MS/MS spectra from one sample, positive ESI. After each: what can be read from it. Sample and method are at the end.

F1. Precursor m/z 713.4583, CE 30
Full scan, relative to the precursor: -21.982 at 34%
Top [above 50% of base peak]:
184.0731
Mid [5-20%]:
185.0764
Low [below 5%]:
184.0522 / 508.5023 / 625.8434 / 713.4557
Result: A weak lead: PS O-32:5, C38H66NO9P, [M+H]+. The selected precursor is its M+1 isotope peak. RT 4.1 min.

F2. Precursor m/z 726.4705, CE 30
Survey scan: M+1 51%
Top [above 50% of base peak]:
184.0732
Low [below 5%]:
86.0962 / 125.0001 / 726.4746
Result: Tentative composition C39H69NO9P+. Another ion of the same compound would help confirm this. RT 4.1 min.
Peak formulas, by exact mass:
- 726.4746 precursor
- 184.0732 C5H15NO4P+

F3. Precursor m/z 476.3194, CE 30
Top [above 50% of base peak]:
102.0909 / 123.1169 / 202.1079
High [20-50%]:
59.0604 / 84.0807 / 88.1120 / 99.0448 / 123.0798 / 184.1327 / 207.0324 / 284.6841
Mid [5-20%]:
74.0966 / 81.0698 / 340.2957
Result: Small ions: 123.1169 C9H15+, 123.0798 C8H11O+, 102.0909 C5H12NO+, 88.1120 C5H14N+, 84.0807 C5H10N+, 81.0698 C6H9+, 74.0966 C4H12N+, 59.0604 C2H7N2+. Often a marker: 84.0807 (lysine or pipecolate immonium); isomers are possible. The spectrum may be mixed. RT 4.1 min.

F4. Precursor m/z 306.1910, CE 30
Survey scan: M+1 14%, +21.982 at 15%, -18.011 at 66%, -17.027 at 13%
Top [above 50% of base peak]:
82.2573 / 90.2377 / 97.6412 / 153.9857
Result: Tentative composition C14H28NO6+. A better scan would help confirm this. Some main peaks are unassigned, so the spectrum may be mixed. RT 4.1 min.

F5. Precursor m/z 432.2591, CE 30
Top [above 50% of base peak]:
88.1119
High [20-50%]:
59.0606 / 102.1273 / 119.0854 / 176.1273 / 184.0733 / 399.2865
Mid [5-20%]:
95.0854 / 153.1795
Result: Small ions: 119.0854 C9H11+, 102.1273 C6H16N+, 95.0854 C7H11+, 88.1119 C5H14N+, 59.0606 C2H7N2+. The spectrum may be mixed. RT 4.1 min.

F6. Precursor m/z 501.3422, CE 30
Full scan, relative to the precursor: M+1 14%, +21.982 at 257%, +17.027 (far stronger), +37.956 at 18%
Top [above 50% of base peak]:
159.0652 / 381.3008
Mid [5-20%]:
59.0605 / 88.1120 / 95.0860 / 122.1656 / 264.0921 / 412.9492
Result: Tentatively 2,3-diacetyloxypropyl 9-acetyloxyoctadecanoate, CCCCCCCCCC(CCCCCCCC(=O)OCC(COC(C)=O)OC(C)=O)OC(C)=O or a related isomer (C27H48O8, [M+H]+). RT 4.1 min.

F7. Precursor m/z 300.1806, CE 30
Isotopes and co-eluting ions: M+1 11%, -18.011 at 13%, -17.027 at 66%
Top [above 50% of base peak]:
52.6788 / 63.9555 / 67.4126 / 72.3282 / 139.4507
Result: Tentative composition C15H26NO5+. A better scan would help confirm this. Some main peaks are unassigned, so the spectrum may be mixed. RT 4.1 min.

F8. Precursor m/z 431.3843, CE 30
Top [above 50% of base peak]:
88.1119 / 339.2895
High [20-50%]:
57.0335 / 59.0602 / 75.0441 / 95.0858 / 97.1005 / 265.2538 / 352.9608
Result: Small ions: 95.0858 C7H11+, 88.1119 C5H14N+, 75.0441 C3H7O2+, 59.0602 C2H7N2+, 57.0335 C3H5O+. The spectrum may be mixed. RT 4.1 min.

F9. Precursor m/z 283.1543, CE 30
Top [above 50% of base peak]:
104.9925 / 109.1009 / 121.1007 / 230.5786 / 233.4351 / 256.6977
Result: Tentative composition C15H23O5+. Another ion of the same compound would help confirm this. Some main peaks are unassigned, so the spectrum may be mixed. The spectrum may be mixed. RT 4.1 min.

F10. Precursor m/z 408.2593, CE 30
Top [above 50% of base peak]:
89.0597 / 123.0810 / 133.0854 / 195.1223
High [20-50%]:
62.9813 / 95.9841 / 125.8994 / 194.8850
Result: Tentative composition C19H38NO8+. A better scan would help confirm this. The spectrum may be mixed. RT 4.1 min.
Peak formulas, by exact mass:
- 195.1223 C8H19O5+
- 133.0854 C6H13O3+
- 123.0810 C8H11O+
- 95.9841 C4O3+•
- 89.0597 C4H9O2+

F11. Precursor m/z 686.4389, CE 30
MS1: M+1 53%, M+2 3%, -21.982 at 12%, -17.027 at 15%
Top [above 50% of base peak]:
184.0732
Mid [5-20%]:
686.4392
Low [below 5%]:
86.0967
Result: Likely the lipid PS 30:2 (C36H66NO10P, [M+H-H2O]+). RT 4.1 min.
Peak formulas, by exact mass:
- 686.4392 precursor
- 184.0732 C5H15NO4P+

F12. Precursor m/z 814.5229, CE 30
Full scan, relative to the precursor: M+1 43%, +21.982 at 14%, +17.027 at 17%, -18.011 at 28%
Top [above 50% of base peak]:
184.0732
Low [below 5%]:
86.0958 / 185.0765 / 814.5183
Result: Tentative composition C43H77NO11P+. Likely class: Glycerophospholipids. RT 4.1 min.
Peak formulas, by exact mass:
- 814.5183 precursor
- 184.0732 C5H15NO4P+

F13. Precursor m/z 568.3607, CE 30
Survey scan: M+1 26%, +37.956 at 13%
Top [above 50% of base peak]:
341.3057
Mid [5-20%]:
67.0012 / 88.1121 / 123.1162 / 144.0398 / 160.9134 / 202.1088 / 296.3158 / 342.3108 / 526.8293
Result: Small ions: 123.1162 C9H15+, 88.1121 C5H14N+. RT 4.1 min.

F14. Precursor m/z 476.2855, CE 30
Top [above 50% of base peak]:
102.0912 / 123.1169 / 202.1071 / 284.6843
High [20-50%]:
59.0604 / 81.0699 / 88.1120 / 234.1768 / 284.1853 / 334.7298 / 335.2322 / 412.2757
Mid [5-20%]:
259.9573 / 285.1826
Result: Small ions: 123.1169 C9H15+, 102.0912 C5H12NO+, 88.1120 C5H14N+, 81.0699 C6H9+, 59.0604 C2H7N2+. The spectrum may be mixed. RT 4.1 min.

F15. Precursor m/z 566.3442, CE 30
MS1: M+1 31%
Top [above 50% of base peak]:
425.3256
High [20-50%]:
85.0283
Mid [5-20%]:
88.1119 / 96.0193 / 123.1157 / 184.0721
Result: Tentative composition C27H53NO9P+. A better scan would help confirm this. RT 4.1 min.
Peak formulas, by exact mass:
- 425.3256 C25H45O5+
- 184.0721 C5H15NO4P+
- 123.1157 C9H15+
- 88.1119 C5H14N+
- 85.0283 C4H5O2+

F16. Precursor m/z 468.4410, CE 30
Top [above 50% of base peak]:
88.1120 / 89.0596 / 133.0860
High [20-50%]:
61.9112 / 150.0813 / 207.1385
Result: Tentative composition C29H58NO3+. A better scan would help confirm this. The spectrum may be mixed. RT 4.1 min.
Peak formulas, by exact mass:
- 207.1385 C13H19O2+
- 88.1120 C5H14N+

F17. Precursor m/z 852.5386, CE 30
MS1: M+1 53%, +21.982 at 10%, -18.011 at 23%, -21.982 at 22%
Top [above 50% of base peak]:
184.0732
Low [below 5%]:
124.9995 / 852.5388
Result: Tentative composition C46H79NO11P+. Likely class: Glycerophospholipids. RT 4.1 min.
Peak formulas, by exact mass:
- 852.5388 precursor
- 184.0732 C5H15NO4P+

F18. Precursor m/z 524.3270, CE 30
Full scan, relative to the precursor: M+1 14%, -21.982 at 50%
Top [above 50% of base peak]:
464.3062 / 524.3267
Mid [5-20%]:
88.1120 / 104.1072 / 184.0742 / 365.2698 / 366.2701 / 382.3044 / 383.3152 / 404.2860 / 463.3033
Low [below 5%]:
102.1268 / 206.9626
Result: The ion is C27H48NaO8+. The selected precursor is its M+1 isotope peak. RT 4.1 min.

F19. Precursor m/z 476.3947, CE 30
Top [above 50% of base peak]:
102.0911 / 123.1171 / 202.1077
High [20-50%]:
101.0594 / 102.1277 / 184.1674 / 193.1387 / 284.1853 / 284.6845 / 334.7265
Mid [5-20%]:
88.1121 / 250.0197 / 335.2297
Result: Formula candidates: C26H54NO6+ (59% of fragment height). If C26H54NO6+: fragment formulas: 202.1077 C9H16NO4+, 123.1171 C9H15+, 101.0594 C5H9O2+. The spectrum may be mixed. RT 4.1 min.

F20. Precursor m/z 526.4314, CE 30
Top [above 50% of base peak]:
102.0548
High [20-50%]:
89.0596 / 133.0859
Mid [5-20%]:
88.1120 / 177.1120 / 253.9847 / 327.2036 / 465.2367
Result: Tentative composition C27H60NO8+. The spectrum may be mixed. RT 4.1 min.

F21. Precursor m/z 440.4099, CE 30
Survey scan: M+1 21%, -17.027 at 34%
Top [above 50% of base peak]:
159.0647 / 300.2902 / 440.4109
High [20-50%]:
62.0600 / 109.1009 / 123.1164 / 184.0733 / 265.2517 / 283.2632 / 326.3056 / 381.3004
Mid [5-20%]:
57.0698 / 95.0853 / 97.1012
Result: Small ions: 159.0647 C7H11O4+, 123.1164 C9H15+, 109.1009 C8H13+, 97.1012 C7H13+, 95.0853 C7H11+, 62.0600 C2H8NO+, 57.0698 C4H9+. RT 4.1 min.

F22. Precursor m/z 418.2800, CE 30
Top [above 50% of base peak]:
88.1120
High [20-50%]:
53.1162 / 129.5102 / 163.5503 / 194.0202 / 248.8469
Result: The ion is C21H40NO7+. A better scan would help confirm this. The spectrum may be mixed. RT 4.1 min.

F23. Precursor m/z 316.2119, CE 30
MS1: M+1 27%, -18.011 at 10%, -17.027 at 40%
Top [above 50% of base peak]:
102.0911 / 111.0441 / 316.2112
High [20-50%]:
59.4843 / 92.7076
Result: Tentative composition C16H30NO5+. A better scan would help confirm this. RT 4.1 min.
Peak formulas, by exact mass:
- 316.2112 precursor
- 111.0441 C6H7O2+
- 102.0911 C5H12NO+

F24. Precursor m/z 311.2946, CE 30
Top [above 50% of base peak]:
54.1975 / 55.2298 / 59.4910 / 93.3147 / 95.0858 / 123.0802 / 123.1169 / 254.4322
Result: The ion is C20H39O2+. Some main peaks are unassigned, so the spectrum may be mixed. The spectrum may be mixed. RT 4.1 min.

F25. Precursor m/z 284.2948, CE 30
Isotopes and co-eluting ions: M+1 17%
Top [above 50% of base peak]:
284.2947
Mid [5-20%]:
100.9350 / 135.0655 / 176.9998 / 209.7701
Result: Tentative composition C18H38NO+. RT 4.1 min.

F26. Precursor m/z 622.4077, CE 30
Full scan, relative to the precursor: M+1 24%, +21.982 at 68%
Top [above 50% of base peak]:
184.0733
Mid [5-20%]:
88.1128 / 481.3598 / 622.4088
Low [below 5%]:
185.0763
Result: C31H61NO9P+; most likely C31H61NO9P as [M]+. No structure assigned. Likely class: Glycerophospholipids. RT 4.1 min.
Peak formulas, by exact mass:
- 622.4088 precursor
- 184.0733 C5H15NO4P+
- 88.1128 C5H14N+

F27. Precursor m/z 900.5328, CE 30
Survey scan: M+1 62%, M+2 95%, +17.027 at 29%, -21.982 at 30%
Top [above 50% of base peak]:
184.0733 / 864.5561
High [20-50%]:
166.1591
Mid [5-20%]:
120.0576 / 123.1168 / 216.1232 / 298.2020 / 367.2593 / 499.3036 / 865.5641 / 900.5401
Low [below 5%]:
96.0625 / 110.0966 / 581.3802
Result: Losses from the precursor: HCl to 864.5561. Small ions: 166.1591 C11H20N+, 123.1168 C9H15+. RT 4.1 min.

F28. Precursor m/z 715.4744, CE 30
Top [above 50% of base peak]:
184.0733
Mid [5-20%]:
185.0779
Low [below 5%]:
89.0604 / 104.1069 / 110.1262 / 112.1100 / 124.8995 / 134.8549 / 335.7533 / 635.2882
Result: Tentative composition C38H69NO9P+. The selected precursor is its M+1 isotope peak. RT 4.1 min.

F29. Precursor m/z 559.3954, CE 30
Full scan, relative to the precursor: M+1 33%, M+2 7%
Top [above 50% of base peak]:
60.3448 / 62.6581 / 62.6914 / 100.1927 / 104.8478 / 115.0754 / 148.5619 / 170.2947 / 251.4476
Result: The ion is C29H55N2O8+. Another ion of the same compound would help confirm this. Some main peaks are unassigned, so the spectrum may be mixed. RT 4.1 min.

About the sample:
Sample origin: Caenorhabditis elegans
Instrument: Thermo Orbitrap ID-X Tribrid
Material: whole worms (day 1 adults)
Genotype: osm-8(dr170) mutant
Method: positive mode lipidomics, C18
Time: day 1 adult
Medium: NGM plates with OP50, 51 mM NaCl
Sample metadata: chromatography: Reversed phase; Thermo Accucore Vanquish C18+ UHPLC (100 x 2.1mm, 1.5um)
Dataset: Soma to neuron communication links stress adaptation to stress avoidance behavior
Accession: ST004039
